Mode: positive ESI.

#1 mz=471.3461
# +++ [above 25% of base peak]
451.3211 453.3340 [C30H45O3+] 469.3309 471.3440 [precursor]
# ++ [5-25%]
95.0865 135.1150 [C10H15+] 147.1156 [C11H15+] 175.1443 275.1615 [C17H23O3+] 435.3276
Which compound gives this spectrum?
Ion C30H47O4+, likely [M+H]+ of C30H46O4; structure open. RT = 376 s.
Possible structures for C30H46O4 [M+H]+ (probability): enoxolone, CC1(C(=O)O)CCC2(C)CCC3(C)C(=CC(=O)C4C5(C)CCC(O)C(C)(C)C5CCC43C)C2C1 (0.46); CC(=CCCC(CO)C1CCC2(C)C3=C(CCC12C)C1(C)CCC(=O)C(C)(C)C1CC3)C(=O)O (0.06); Macedonic acid, CC12CCC3(C)C(=C1CC(C)(C(=O)O)C(O)C2)C=CC1C2(C)CCC(O)C(C)(C)C2CCC13C (0.03); not listed (0.45)

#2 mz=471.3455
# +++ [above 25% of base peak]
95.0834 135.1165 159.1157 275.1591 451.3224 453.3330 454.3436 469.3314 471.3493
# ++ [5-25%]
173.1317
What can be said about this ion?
Losses from the precursor: H2O to 453.3330. Small ions: 173.1317 C13H17+, 135.1165 C10H15+. RT = 377 s

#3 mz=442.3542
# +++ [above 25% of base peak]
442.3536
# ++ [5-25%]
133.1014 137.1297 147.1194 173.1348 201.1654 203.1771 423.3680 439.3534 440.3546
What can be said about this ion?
Ion formula probably C25H48NO5+. A better scan would help confirm this. RT = 378 s

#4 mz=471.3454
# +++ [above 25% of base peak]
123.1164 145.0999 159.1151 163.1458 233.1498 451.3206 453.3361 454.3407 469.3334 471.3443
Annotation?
Ion C30H47O4+, likely [M+H]+ of C30H46O4; structure open. RT = 380 s

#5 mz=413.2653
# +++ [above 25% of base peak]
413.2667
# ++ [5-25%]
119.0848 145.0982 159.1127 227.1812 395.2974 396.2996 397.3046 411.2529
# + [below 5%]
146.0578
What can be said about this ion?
Ion formula probably C24H38NaO4+. A better scan would help confirm this. RT = 384 s

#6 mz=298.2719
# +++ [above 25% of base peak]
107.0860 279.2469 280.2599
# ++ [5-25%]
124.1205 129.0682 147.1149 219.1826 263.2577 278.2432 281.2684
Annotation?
The ion is C18H36NO2+. RT = 386 s

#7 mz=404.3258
# +++ [above 25% of base peak]
331.3106 [C22H39N2+] 404.3262 [precursor]
# ++ [5-25%]
332.3120 358.3199 [C23H40N3+] 359.3262 360.3395
# + [below 5%]
149.1056 [C9H13N2+] 343.3063 [C23H39N2+] 361.3372 372.2144
What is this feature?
Ion C24H42N3O2+, likely [M+H]+ of C24H41N3O2; structure open. Class: Carboxylic acids and derivatives. A better scan would help confirm this. RT = 389 s.
Possible structures for C24H41N3O2 [M+H]+ (probability): CCCCCCCCC=CCCCCCCCC1NC(C(=O)O)Cc2[nH]cnc21 (in silico) (0.18); not listed (0.82)

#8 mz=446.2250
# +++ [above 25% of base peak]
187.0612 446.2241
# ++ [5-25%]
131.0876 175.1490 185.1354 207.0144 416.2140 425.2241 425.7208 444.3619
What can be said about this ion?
Losses from the precursor: CH2O to 416.2140. RT = 390 s

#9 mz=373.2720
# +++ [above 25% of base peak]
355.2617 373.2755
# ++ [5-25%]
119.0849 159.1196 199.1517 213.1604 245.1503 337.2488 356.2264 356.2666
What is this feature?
Losses from the precursor: H2O to 355.2617, 2 H2O to 337.2488. Ranked ion formulas (unconfirmed): C24H37O3+ (score 0.92, explains 58%). If C24H37O3+: main product ions: 355.2617 C24H35O2+, 337.2488 C24H33O+, 245.1503 C16H21O2+, 119.0849 C9H11+. RT = 392 s

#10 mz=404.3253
# +++ [above 25% of base peak]
404.3252 [precursor]
# ++ [5-25%]
331.3091 [C22H39N2+] 358.3229 [C23H40N3+]
# + [below 5%]
127.1265 332.3114 336.1262 359.3235 360.3329 [C23H42N3+] 387.2947 394.6744
Annotation?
Ion C24H42N3O2+, likely [M+H]+ of C24H41N3O2; structure open. Class: Carboxylic acids and derivatives. A better scan would help confirm this. RT = 393 s.
Possible structures for C24H41N3O2 [M+H]+ (probability): CCCCCCCCC=CCCCCCCCC1NC(C(=O)O)Cc2[nH]cnc21 (in silico) (0.18); not listed (0.82)

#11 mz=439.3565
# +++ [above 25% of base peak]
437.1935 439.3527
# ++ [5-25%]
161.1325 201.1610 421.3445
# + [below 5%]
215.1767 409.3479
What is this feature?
Ion formula probably C30H47O2+. A better scan would help confirm this. Much of the strong signal is not assigned to this ion. RT = 393 s

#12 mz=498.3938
# +++ [above 25% of base peak]
233.1898 [C16H25O+] 439.3553 [C30H47O2+] 457.3659 [C30H49O3+] 458.3691 490.2314
# ++ [5-25%]
189.1606 205.1566 [C14H21O+] 219.1751 [C15H23O+] 409.3479 [C29H45O+] 421.3484
What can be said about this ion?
Ion formula probably C32H52NO3+. RT = 394 s

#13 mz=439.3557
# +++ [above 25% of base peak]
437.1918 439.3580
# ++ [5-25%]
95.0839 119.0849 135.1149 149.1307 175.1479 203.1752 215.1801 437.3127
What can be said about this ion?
Ion formula probably C30H47O2+. Much of the strong signal is not assigned to this ion. RT = 394 s

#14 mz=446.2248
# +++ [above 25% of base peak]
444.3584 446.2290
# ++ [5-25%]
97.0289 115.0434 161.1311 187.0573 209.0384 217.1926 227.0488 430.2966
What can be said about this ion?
Small ions: 97.0289 C5H5O2+. RT = 395 s

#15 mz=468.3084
# +++ [above 25% of base peak]
184.0721 [C5H15NO4P+] 285.2415 [C17H33O3+] 446.2220 446.7312 468.3092 [precursor]
# ++ [5-25%]
365.2091 430.3142 447.2299 448.3242 452.2428
Which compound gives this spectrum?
Ion formula probably C22H47NO7P+. Class: Glycerophospholipids. RT = 396 s

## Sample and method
Species: Mus musculus
Mass spectrometer: maXis
Preparation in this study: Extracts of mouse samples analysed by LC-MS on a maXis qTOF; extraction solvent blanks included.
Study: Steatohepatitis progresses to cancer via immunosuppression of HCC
